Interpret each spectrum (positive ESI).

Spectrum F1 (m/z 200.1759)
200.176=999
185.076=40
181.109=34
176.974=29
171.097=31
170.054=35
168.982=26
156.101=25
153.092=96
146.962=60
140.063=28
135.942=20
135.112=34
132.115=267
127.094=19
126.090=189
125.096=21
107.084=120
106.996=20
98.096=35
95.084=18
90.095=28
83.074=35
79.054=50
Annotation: Composition C10H22N3O+; not identified further. A better scan would help confirm this. Elutes at 2.4 min.

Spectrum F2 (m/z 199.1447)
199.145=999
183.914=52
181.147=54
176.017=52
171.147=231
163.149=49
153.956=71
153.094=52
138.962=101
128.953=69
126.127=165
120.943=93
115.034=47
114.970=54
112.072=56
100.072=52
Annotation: Fragments with one fitting formula: 163.149 C12H19+, 126.127 C8H16N+. Elutes at 2.6 min.

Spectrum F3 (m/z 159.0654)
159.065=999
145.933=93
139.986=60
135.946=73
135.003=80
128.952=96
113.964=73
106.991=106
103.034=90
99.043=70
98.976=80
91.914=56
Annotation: Ion C7H11O4+, likely [M+H]+ of C7H10O4; structure open. Elutes at 2.9 min.

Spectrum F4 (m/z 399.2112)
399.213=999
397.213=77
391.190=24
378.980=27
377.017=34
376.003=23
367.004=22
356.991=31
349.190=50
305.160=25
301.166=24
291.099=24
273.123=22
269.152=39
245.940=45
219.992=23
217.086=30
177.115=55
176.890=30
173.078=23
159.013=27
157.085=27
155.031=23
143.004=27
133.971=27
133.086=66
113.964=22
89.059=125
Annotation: Fragments with one fitting formula: 133.086 C6H13O3+, 89.059 C4H9O2+. Elutes at 3.0 min.

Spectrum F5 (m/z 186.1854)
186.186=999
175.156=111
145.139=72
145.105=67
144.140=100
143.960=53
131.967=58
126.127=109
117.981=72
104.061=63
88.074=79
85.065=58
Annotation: Best ion formula, uncertain: C11H24NO+. Elutes at 4.8 min.

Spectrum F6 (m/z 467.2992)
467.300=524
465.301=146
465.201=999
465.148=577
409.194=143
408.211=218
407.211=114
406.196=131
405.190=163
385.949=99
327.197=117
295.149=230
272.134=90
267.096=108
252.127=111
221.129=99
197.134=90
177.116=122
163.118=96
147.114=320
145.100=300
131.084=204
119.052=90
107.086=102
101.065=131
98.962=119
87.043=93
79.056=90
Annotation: Fragments with one fitting formula: 145.100 C11H13+, 107.086 C8H11+. Elutes at 4.8 min.

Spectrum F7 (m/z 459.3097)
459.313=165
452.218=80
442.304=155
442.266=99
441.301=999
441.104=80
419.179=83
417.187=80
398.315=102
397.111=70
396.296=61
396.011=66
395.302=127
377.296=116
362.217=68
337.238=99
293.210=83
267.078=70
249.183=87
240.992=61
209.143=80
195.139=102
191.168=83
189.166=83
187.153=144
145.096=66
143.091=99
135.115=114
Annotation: Best ion formula, uncertain: C28H43O5+. (p = 0.60). Elutes at 5.5 min.
Peaks:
249.183 C16H25O2+
293.210 C18H29O3+
337.238 C20H33O4+
398.315 C27H42O2+•
441.301 C28H41O4+ loss of H2O
459.313 C28H43O5+ precursor

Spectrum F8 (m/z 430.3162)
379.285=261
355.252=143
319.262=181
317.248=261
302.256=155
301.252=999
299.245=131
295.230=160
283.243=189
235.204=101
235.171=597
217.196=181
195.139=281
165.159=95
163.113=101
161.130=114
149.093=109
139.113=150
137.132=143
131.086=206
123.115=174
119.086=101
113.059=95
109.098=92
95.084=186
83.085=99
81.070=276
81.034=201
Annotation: Fragments with one fitting formula: 137.132 C10H17+, 131.086 C10H11+, 119.086 C9H11+, 83.085 C6H11+, 81.070 C6H9+, 81.034 C5H5O+. Elutes at 6.1 min.

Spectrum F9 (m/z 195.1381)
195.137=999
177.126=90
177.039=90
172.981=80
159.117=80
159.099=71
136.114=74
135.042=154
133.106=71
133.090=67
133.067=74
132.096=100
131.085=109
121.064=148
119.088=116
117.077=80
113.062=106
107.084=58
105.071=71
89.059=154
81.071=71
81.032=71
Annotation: Ion C12H19O2+, likely [M+H]+ of C12H18O2; structure open. Elutes at 6.1 min.

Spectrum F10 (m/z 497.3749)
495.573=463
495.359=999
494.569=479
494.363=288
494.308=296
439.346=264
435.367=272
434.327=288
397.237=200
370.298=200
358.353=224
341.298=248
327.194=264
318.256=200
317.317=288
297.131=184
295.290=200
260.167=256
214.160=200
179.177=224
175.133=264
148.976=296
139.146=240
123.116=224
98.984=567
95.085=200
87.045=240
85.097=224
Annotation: Fragments with one fitting formula: 95.085 C7H11+. Elutes at 8.4 min.

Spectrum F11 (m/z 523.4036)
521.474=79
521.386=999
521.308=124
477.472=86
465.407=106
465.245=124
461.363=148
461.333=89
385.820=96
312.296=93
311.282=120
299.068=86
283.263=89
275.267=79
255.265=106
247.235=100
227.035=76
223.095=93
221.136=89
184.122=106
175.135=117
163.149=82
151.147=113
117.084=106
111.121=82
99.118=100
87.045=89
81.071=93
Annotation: Fragments with one fitting formula: 163.149 C12H19+, 151.147 C11H19+, 87.045 C4H7O2+, 81.071 C6H9+. Elutes at 8.7 min.

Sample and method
Source: Homo sapiens
Instrument: maXis
Study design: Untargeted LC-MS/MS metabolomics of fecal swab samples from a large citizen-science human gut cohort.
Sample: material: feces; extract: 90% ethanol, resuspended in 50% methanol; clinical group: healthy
Project: AmericanGut3K dataset
Tags: Fecal
